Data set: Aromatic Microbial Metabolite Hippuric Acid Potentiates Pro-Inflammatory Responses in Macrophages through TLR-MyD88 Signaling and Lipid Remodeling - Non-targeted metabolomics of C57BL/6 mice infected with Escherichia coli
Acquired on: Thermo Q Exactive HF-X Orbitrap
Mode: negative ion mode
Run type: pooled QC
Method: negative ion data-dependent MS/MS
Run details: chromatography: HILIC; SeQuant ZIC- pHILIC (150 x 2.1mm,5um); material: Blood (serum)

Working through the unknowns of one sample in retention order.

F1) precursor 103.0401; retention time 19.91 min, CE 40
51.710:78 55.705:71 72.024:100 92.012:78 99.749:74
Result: Tentative composition C4H7O3-. A better scan would help confirm this. Much of the strong signal is not assigned to this ion.

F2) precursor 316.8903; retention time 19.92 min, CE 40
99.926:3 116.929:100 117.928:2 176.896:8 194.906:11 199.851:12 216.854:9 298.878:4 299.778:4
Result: Likely inorganic or metal-containing ion. The spectrum may be mixed.

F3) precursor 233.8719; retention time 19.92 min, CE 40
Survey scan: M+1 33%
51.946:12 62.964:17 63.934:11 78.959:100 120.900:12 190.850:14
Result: Likely inorganic or metal-containing ion.

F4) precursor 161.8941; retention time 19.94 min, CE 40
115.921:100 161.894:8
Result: Likely inorganic or metal-containing ion. The spectrum may be mixed.

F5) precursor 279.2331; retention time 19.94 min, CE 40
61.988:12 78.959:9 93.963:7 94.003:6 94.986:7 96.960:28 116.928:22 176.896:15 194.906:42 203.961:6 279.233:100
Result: Tentative composition C18H31O2-.

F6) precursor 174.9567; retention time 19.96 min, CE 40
78.959:48[O3P- metaphosphate] 156.946:100[CH3O5P2- (loss of H2O)] 174.957:22[CH5O6P2- (precursor)]
Result: Likely Medronic acid, O=P(O)(O)CP(=O)(O)O (CH6O6P2, [M-H]-).
Ranked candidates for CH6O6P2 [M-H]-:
Medronic acid, O=P(O)(O)CP(=O)(O)O (81%)
none of these (19%)

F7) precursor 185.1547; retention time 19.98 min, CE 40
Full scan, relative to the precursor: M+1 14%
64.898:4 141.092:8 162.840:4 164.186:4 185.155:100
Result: C11H21O2-; most likely C11H22O2 as [M-H]-. No structure assigned.

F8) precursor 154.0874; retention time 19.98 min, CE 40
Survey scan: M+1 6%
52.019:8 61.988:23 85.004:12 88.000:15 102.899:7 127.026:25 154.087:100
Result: Tentative composition C8H12NO2-.

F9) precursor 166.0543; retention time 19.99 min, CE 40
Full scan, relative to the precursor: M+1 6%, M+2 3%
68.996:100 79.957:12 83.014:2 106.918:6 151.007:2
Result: Tentative composition C5H12NO3S-. A better scan would help confirm this. Much of the strong signal is not assigned to this ion.

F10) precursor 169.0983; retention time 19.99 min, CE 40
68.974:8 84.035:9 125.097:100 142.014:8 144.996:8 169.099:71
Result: Tentative composition C8H13N2O2-. The spectrum may be mixed.

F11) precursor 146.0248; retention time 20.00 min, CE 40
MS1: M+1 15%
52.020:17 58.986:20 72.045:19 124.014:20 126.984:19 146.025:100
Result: C8H4NO2-; most likely C8H5NO2 as [M-H]-. No structure assigned.

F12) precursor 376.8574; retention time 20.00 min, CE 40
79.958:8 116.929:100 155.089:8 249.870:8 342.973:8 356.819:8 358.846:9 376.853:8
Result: Likely inorganic or metal-containing ion.

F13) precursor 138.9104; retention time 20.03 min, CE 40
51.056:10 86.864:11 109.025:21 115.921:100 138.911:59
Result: Likely inorganic or metal-containing ion.

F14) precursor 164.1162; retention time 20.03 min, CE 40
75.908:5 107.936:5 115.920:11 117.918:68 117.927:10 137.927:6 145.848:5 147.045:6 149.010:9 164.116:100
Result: Tentative composition C11H15O-. The selected precursor is its M+1 isotope peak. The spectrum may be mixed.

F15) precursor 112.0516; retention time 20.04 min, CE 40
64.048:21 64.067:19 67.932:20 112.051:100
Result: Tentative composition C4H6N3O-.
